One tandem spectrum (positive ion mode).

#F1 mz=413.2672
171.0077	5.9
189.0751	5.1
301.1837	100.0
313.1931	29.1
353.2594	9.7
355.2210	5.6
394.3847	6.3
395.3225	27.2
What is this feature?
Best ion formula, uncertain: C24H38NaO4+. This scan alone may not settle the call. Eluted at 29.2 min.

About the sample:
Instrument: LTQ Velos ETD
Run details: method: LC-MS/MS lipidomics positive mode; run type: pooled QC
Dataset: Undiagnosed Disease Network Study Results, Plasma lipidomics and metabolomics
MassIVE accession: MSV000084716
